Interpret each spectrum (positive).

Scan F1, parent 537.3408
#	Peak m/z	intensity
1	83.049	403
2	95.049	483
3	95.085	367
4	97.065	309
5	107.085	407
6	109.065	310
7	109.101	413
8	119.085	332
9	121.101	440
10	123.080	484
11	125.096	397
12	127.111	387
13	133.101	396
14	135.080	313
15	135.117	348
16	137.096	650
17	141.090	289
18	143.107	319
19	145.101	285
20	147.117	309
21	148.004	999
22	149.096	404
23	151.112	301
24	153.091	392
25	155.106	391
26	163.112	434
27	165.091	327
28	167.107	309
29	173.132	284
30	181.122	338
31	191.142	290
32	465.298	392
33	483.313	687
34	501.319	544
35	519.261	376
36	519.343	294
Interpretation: C30H49O8+; most likely C30H48O8 as [M+H]+. No structure assigned. Observed at 10.6 min.
Fragment ions: m/z 83.049 C5H7O+ | m/z 95.049 C6H7O+ | m/z 95.085 C7H11+ | m/z 97.065 C6H9O+ | m/z 107.085 C8H11+ | m/z 109.065 C7H9O+ | m/z 109.101 C8H13+ | m/z 119.085 C9H11+ | m/z 121.101 C9H13+ | m/z 123.080 C8H11O+ | m/z 125.096 C8H13O+ | m/z 127.111 C8H15O+ | m/z 133.101 C10H13+ | m/z 135.080 C9H11O+ | m/z 135.117 C10H15+ | m/z 137.096 C9H13O+ | m/z 141.090 C8H13O2+ | m/z 143.107 C8H15O2+ | m/z 145.101 C11H13+ | m/z 147.117 C11H15+ | m/z 149.096 C10H13O+ | m/z 151.112 C10H15O+ | m/z 153.091 C9H13O2+ | m/z 155.106 C9H15O2+ | m/z 163.112 C11H15O+ | m/z 165.091 C10H13O2+ | m/z 167.107 C10H15O2+ | m/z 173.132 C13H17+ | m/z 181.122 C11H17O2+ | m/z 191.142 C13H19O+ | m/z 465.298 C30H41O4+ | m/z 501.319 C30H45O6+

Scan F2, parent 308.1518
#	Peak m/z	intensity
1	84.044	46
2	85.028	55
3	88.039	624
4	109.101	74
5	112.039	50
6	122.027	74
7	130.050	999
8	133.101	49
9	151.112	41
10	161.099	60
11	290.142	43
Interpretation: C13H26NO5S+; most likely C13H25NO5S as [M+H]+. No structure assigned. This scan alone may not settle the call. Observed at 10.6 min.
Fragment ions: m/z 84.044 C4H6NO+ | m/z 85.028 C4H5O2+ | m/z 88.039 C3H6NO2+ | m/z 109.101 C8H13+ | m/z 112.039 C5H6NO2+ | m/z 122.027 C3H8NO2S+ | m/z 130.050 C5H8NO3+ | m/z 133.101 C10H13+ | m/z 151.112 C10H15O+ | m/z 161.099 C8H17OS+ | m/z 290.142 C13H24NO4S+

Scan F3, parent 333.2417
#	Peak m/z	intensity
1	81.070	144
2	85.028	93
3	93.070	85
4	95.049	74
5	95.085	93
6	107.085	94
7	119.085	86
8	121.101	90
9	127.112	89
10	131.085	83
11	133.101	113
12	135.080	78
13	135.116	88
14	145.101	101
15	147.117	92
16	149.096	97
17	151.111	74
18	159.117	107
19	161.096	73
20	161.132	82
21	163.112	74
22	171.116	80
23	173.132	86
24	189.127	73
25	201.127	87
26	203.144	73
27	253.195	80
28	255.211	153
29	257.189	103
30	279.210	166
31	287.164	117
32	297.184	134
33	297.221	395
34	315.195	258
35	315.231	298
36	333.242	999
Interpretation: C21H33O3+; most likely C21H32O3 as [M+H]+. No structure assigned. Observed at 10.6 min.
Fragment ions: m/z 81.070 C6H9+ | m/z 85.028 C4H5O2+ | m/z 93.070 C7H9+ | m/z 95.049 C6H7O+ | m/z 95.085 C7H11+ | m/z 107.085 C8H11+ | m/z 119.085 C9H11+ | m/z 121.101 C9H13+ | m/z 127.112 C8H15O+ | m/z 131.085 C10H11+ | m/z 133.101 C10H13+ | m/z 135.080 C9H11O+ | m/z 135.116 C10H15+ | m/z 145.101 C11H13+ | m/z 147.117 C11H15+ | m/z 149.096 C10H13O+ | m/z 151.111 C10H15O+ | m/z 159.117 C12H15+ | m/z 161.096 C11H13O+ | m/z 161.132 C12H17+ | m/z 163.112 C11H15O+ | m/z 171.116 C13H15+ | m/z 173.132 C13H17+ | m/z 189.127 C13H17O+ | m/z 201.127 C14H17O+ | m/z 203.144 C14H19O+ | m/z 253.195 C19H25+ | m/z 255.211 C19H27+ | m/z 257.189 C18H25O+ | m/z 279.210 C21H27+ | m/z 297.221 C21H29O+ | m/z 315.231 C21H31O2+ | m/z 333.242 precursor

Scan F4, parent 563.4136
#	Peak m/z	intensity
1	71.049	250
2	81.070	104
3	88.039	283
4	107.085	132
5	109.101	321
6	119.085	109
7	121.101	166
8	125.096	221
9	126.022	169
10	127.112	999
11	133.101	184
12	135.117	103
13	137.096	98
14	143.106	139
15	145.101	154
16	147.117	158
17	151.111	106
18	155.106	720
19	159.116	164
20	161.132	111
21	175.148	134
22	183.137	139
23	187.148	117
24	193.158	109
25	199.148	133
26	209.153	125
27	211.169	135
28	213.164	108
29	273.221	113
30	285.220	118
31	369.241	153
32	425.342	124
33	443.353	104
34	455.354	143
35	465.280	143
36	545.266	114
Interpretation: Fragments with one fitting formula: 161.132 C12H17+, 159.116 C12H15+, 155.106 C9H15O2+, 151.111 C10H15O+, 147.117 C11H15+, 145.101 C11H13+, 143.106 C8H15O2+, 137.096 C9H13O+, 135.117 C10H15+, 133.101 C10H13+, 127.112 C8H15O+, 125.096 C8H13O+, 121.101 C9H13+, 119.085 C9H11+, 109.101 C8H13+, 107.085 C8H11+, 88.039 C3H6NO2+, 81.070 C6H9+, 71.049 C4H7O+. No confident formula. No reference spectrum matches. Observed at 10.6 min.

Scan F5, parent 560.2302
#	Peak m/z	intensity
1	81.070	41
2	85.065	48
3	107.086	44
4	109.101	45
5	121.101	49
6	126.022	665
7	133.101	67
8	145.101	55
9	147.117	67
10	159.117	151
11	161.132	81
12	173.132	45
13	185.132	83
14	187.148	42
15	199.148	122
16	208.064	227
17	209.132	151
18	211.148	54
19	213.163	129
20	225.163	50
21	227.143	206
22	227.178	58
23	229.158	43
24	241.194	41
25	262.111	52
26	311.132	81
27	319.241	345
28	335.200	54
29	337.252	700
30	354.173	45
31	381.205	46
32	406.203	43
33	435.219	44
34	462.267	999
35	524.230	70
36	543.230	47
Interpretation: Ion formula probably C26H42NO8S2+. Observed at 10.6 min.
Fragment ions: m/z 81.070 C6H9+ | m/z 85.065 C5H9O+ | m/z 107.086 C8H11+ | m/z 109.101 C8H13+ | m/z 121.101 C9H13+ | m/z 126.022 C2H8NO3S+ | m/z 133.101 C10H13+ | m/z 145.101 C11H13+ | m/z 147.117 C11H15+ | m/z 159.117 C12H15+ | m/z 161.132 C12H17+ | m/z 173.132 C13H17+ | m/z 185.132 C14H17+ | m/z 187.148 C14H19+ | m/z 199.148 C15H19+ | m/z 208.064 C7H14NO4S+ | m/z 209.132 C16H17+ | m/z 211.148 C16H19+ | m/z 213.163 C16H21+ | m/z 225.163 C17H21+ | m/z 227.143 C16H19O+ | m/z 227.178 C17H23+ | m/z 229.158 C16H21O+ | m/z 241.194 C18H25+ | m/z 262.111 C11H20NO4S+ | m/z 311.132 C16H23O4S+ | m/z 319.241 C24H31+ | m/z 335.200 C23H27O2+ | m/z 337.252 C24H33O+ | m/z 354.173 C18H28NO4S+ | m/z 381.205 C24H29O4+ | m/z 406.203 C22H32NO4S+ | m/z 435.219 C24H35O5S+ | m/z 462.267 C26H40NO4S+ | m/z 524.230 C26H38NO8S+

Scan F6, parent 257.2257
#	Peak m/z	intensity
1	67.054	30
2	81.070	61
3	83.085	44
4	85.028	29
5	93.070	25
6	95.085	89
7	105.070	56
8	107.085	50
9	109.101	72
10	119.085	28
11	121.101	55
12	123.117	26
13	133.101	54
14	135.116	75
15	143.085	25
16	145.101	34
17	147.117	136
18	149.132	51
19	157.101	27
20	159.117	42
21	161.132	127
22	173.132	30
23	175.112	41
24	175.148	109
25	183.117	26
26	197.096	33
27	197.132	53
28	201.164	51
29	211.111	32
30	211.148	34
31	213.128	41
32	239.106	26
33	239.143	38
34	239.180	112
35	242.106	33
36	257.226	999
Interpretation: Ion formula probably C19H29+. Observed at 10.7 min.
Fragment ions: m/z 67.054 C5H7+ | m/z 81.070 C6H9+ | m/z 83.085 C6H11+ | m/z 93.070 C7H9+ | m/z 95.085 C7H11+ | m/z 105.070 C8H9+ | m/z 107.085 C8H11+ | m/z 109.101 C8H13+ | m/z 119.085 C9H11+ | m/z 121.101 C9H13+ | m/z 123.117 C9H15+ | m/z 133.101 C10H13+ | m/z 135.116 C10H15+ | m/z 143.085 C11H11+ | m/z 145.101 C11H13+ | m/z 147.117 C11H15+ | m/z 149.132 C11H17+ | m/z 157.101 C12H13+ | m/z 159.117 C12H15+ | m/z 161.132 C12H17+ | m/z 173.132 C13H17+ | m/z 175.148 C13H19+ | m/z 201.164 C15H21+ | m/z 257.226 precursor
Structure candidates, most likely first: Androstenol, CC12C=CCC1C1CCC3CC(O)CCC3(C)C1CC2 as [M+H-H2O]+ 0.18 | CC12CCC3C(CCC4CC=CCC43C)C1CCC2O as [M+H-H2O]+ 0.04 | C=C1CCCC2(C)C1CC=C1C=C(C(C)C)CCC12 as [M+H]+ 0.04 | something else 0.74

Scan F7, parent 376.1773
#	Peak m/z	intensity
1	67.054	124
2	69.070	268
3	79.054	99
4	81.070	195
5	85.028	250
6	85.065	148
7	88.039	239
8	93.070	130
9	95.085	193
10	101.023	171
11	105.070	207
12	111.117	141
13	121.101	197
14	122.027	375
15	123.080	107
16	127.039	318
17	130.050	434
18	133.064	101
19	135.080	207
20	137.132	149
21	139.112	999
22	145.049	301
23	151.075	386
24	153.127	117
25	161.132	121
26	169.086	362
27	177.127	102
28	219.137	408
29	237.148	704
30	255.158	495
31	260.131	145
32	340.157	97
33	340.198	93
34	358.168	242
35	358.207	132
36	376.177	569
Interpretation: Ion formula probably C17H30NO6S+. Observed at 10.7 min.
Fragment ions: m/z 67.054 C5H7+ | m/z 69.070 C5H9+ | m/z 79.054 C6H7+ | m/z 81.070 C6H9+ | m/z 85.028 C4H5O2+ | m/z 85.065 C5H9O+ | m/z 88.039 C3H6NO2+ | m/z 93.070 C7H9+ | m/z 95.085 C7H11+ | m/z 101.023 C4H5O3+ | m/z 105.070 C8H9+ | m/z 111.117 C8H15+ | m/z 121.101 C9H13+ | m/z 122.027 C3H8NO2S+ | m/z 123.080 C8H11O+ | m/z 127.039 C6H7O3+ | m/z 130.050 C5H8NO3+ | m/z 133.064 C9H9O+ | m/z 135.080 C9H11O+ | m/z 137.132 C10H17+ | m/z 139.112 C9H15O+ | m/z 145.049 C6H9O4+ | m/z 151.075 C9H11O2+ | m/z 153.127 C10H17O+ | m/z 161.132 C12H17+ | m/z 169.086 C9H13O3+ | m/z 177.127 C12H17O+ | m/z 219.137 C14H19O2+ | m/z 237.148 C14H21O3+ | m/z 255.158 C14H23O4+ | m/z 260.131 C12H22NO3S+ | m/z 340.157 C17H26NO4S+ | m/z 358.168 C17H28NO5S+ | m/z 376.177 precursor

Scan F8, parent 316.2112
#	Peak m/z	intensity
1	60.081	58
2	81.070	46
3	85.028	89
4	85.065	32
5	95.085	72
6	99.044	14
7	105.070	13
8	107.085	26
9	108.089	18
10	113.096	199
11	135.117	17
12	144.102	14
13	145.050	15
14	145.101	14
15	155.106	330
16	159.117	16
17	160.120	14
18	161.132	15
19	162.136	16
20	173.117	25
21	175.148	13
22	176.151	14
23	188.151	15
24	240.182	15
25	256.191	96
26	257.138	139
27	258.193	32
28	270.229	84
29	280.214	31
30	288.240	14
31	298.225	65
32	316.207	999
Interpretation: Neutral losses: C3H9N to 257.138, C2H4O2 to 256.191. Fragments with one fitting formula: 173.117 C9H17O3+, 155.106 C9H15O2+, 135.117 C10H15+, 113.096 C7H13O+, 107.085 C8H11+, 95.085 C7H11+, 85.065 C5H9O+, 85.028 C4H5O2+, 81.070 C6H9+, 60.081 C3H10N+. Candidate ion formulas, none certain: C16H30NO5+ 0.39. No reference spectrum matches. Observed at 10.7 min.

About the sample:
Organism: Homo sapiens
Material: meconium
Method: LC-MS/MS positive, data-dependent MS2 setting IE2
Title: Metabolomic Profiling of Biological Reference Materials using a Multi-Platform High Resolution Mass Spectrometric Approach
